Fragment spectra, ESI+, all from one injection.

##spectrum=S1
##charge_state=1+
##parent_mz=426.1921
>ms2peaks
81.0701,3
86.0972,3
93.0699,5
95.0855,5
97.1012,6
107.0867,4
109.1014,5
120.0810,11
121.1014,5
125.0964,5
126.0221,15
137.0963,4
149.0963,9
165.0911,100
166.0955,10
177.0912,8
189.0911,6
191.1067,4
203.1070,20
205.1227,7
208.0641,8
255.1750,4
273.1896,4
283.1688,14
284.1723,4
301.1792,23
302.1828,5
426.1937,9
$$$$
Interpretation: Ion C21H32NO6S+, likely [M+H]+ of C21H31NO6S; structure open. It comes off at 3.4 min.
Assigned peaks: 93.0699 C7H9+; 95.0855 C7H11+; 97.1012 C7H13+; 107.0867 C8H11+; 109.1014 C8H13+; 120.0810 C8H10N+; 121.1014 C9H13+; 125.0964 C8H13O+; 126.0221 C2H8NO3S+; 137.0963 C9H13O+; 149.0963 C10H13O+; 165.0911 C10H13O2+; 177.0912 C11H13O2+; 189.0911 C12H13O2+; 203.1070 C13H15O2+; 205.1227 C13H17O2+; 208.0641 C7H14NO4S+; 273.1896 C15H29O2S+; 283.1688 C19H23O2+; 301.1792 C19H25O3+; 426.1937 C21H32NO6S+ precursor

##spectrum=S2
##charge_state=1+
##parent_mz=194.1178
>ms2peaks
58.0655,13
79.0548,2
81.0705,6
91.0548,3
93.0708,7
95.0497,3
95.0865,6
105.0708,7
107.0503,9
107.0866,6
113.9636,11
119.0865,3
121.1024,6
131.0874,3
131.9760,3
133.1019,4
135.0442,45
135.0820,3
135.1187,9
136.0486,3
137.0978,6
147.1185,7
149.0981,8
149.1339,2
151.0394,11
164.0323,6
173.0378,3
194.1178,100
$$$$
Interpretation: Ion C11H16NO2+, likely [M+H]+ of C11H15NO2; structure open. It comes off at 3.4 min.
Assigned peaks: 58.0655 C3H8N+; 79.0548 C6H7+; 81.0705 C6H9+; 91.0548 C7H7+; 93.0708 C7H9+; 95.0497 C6H7O+ (loss of C5H9NO); 95.0865 C7H11+ (loss of C4H5NO2); 105.0708 C8H9+ (loss of C3H7NO2); 107.0503 C7H7O+ (loss of C4H9NO); 107.0866 C8H11+ (loss of C3H5NO2); 119.0865 C9H11+ (loss of C2H5NO2); 133.1019 C10H13+ (loss of CH3NO2); 135.0442 C8H7O2+ (loss of C3H9N); 194.1178 C11H16NO2+ precursor

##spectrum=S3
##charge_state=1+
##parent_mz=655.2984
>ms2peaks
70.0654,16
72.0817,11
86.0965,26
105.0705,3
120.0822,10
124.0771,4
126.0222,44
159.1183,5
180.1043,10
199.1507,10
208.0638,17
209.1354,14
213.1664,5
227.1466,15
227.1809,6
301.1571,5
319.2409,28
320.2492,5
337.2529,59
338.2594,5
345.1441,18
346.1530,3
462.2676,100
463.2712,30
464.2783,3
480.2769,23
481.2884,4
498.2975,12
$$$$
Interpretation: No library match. No formula scored well. Fragments with one fitting formula: 86.0965 C5H12N+, 72.0817 C4H10N+, 70.0654 C4H8N+. It comes off at 3.4 min.

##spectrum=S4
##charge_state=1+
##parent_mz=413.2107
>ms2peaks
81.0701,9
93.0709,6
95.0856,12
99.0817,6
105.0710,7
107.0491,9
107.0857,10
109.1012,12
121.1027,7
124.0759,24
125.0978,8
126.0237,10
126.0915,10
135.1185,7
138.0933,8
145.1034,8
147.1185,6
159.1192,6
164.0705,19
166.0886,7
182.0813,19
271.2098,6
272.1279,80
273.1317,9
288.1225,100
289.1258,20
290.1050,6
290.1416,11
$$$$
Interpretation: Ion formula probably C23H29N2O5+. It comes off at 3.4 min.
Assigned peaks: 81.0701 C6H9+; 93.0709 C7H9+; 95.0856 C7H11+; 105.0710 C8H9+; 107.0491 C7H7O+; 107.0857 C8H11+; 109.1012 C8H13+; 124.0759 C7H10NO+; 126.0915 C7H12NO+; 164.0705 C9H10NO2+; 182.0813 C9H12NO3+; 272.1279 C16H18NO3+; 288.1225 C16H18NO4+; 290.1416 C19H18N2O+•

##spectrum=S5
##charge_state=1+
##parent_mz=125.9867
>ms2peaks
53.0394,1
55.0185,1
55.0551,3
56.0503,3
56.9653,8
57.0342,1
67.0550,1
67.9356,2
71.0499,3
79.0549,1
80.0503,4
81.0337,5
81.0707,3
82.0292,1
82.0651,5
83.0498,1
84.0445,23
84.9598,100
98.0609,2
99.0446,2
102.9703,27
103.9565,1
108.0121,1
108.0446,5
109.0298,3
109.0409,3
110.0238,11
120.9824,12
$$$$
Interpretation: Likely calcium adduct ion: CaC3H4NO2+. It comes off at 3.4 min.

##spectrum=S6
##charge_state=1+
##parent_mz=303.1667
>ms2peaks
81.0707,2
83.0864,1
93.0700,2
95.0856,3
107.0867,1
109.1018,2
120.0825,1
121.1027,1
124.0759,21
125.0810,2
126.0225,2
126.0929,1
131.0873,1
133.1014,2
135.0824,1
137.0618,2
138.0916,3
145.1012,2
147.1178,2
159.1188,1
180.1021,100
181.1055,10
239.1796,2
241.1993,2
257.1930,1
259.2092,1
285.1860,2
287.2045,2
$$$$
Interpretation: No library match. Formula candidates: C12H23N4O5+ (score 0.18, explains 75%). It comes off at 3.4 min.

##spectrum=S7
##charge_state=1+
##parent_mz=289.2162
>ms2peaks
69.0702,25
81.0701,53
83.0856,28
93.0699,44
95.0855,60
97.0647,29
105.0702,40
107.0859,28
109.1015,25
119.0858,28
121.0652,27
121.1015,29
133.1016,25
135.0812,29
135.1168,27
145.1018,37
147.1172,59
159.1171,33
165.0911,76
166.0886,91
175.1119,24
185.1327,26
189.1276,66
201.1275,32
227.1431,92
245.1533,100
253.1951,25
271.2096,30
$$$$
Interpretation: Ion formula probably C19H29O2+. This scan alone may not settle the call. It comes off at 3.4 min.
Assigned peaks: 69.0702 C5H9+; 81.0701 C6H9+; 83.0856 C6H11+; 93.0699 C7H9+; 95.0855 C7H11+; 97.0647 C6H9O+; 105.0702 C8H9+; 107.0859 C8H11+; 109.1015 C8H13+; 119.0858 C9H11+; 121.0652 C8H9O+; 121.1015 C9H13+; 133.1016 C10H13+; 135.0812 C9H11O+; 135.1168 C10H15+; 145.1018 C11H13+; 147.1172 C11H15+; 159.1171 C12H15+; 165.0911 C10H13O2+; 175.1119 C12H15O+; 185.1327 C14H17+; 189.1276 C13H17O+; 201.1275 C14H17O+ (loss of C5H12O); 227.1431 C16H19O+ (loss of C3H10O); 245.1533 C16H21O2+ (loss of C3H8); 253.1951 C19H25+ (loss of 2 H2O)

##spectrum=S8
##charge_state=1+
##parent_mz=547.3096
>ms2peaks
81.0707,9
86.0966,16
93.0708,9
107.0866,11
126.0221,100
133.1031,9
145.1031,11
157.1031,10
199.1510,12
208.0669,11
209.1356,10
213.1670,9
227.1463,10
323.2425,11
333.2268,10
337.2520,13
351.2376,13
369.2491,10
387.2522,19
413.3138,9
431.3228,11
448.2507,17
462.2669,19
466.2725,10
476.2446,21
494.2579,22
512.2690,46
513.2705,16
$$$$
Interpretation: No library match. No formula scored well. Fragments with one fitting formula: 107.0866 C8H11+, 93.0708 C7H9+, 86.0966 C5H12N+, 81.0707 C6H9+. It comes off at 3.4 min.

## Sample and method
Species: Mus musculus
Instrument: Q-Exactive
Study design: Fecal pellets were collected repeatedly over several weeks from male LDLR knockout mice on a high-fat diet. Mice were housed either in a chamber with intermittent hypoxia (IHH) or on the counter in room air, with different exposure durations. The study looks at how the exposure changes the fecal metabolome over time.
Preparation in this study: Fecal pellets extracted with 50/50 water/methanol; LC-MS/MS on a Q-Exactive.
Setting: In chamber
Dose: 4 weeks
Material: feces
Medium: high-fat diet
Extract: 50/50 water/methanol
Cage: 9
Time: collection 3
Genotype: LDLR knockout
Latitude and longitude as deposited: 32.84 N, 117.26 W
Treatment: intermittent hypoxia (IHH)
Data set: Mouse Fecal Metabolites
MassIVE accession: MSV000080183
